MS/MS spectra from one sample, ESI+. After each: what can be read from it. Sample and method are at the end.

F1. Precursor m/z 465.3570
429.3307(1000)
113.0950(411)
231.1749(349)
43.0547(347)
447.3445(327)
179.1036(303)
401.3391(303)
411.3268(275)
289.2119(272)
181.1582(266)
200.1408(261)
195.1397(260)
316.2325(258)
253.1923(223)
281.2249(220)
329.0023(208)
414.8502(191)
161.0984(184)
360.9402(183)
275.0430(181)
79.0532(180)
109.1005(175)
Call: The ion is C28H49O5+.

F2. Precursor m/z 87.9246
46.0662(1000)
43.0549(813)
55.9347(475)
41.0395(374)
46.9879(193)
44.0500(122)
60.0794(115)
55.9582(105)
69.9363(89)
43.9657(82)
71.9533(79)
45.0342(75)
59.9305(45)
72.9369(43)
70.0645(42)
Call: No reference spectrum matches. No confident formula.

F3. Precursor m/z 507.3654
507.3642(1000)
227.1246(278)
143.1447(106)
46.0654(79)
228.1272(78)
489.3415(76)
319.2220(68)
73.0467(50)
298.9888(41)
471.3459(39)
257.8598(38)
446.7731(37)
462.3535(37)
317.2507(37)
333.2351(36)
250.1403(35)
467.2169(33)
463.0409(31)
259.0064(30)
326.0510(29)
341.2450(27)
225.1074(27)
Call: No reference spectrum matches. No confident formula. Losses from the precursor: 2 H2O to 471.3459. Low-mass fragments fit 46.0654 C2H8N+.

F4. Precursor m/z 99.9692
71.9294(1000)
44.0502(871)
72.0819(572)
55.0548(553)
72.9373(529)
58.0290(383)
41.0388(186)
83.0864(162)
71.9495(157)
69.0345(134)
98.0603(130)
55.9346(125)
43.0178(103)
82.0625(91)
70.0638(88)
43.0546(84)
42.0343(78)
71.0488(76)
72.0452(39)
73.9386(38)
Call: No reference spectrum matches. No confident formula.

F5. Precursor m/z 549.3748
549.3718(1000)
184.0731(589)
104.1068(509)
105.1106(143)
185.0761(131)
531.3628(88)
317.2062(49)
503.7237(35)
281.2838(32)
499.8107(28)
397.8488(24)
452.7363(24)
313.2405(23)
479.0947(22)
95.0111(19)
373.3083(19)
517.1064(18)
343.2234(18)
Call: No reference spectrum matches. No confident formula. Losses from the precursor: H2O to 531.3628. Low-mass fragments fit 104.1068 C5H14NO+.

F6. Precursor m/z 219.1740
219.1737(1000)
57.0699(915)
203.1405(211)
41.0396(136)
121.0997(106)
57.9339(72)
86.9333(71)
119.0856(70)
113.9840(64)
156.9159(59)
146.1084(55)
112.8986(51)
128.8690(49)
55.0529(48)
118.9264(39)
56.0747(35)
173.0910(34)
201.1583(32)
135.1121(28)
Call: Best ion formula, uncertain: C15H23O+. This spectrum alone may not be enough to confirm it. Confidence 0.81.
Ranked candidates for C15H22O [M+H]+: C=C1C=C(C(C)(C)C)C(=O)C(C(C)(C)C)=C1 (0.13); 3,5-Di-tert-butylbenzaldehyde, CC(C)(C)c1cc(C=O)cc(C(C)(C)C)c1 (0.04); not listed (0.83)
Peak formulas, by exact mass: m/z 57.0699 C4H9+ (loss of C11H14O); m/z 119.0856 C9H11+ (loss of C6H12O); m/z 219.1737 C15H23O+ (precursor)

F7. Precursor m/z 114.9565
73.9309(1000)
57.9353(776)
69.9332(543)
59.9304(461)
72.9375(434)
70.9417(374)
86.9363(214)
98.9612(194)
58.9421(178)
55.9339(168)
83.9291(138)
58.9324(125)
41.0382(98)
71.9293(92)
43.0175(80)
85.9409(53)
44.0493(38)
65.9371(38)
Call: Reads as inorganic or metal-containing ion. Confidence 0.80.

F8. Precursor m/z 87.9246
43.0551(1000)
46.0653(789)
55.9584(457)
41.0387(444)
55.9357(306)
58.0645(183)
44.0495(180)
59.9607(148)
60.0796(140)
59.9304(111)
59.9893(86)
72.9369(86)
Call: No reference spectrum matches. No confident formula. Losses from the precursor: CO to 59.9304.

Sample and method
Species: Homo sapiens
Instrument: 6545 Q-TOF LC/MS
Study: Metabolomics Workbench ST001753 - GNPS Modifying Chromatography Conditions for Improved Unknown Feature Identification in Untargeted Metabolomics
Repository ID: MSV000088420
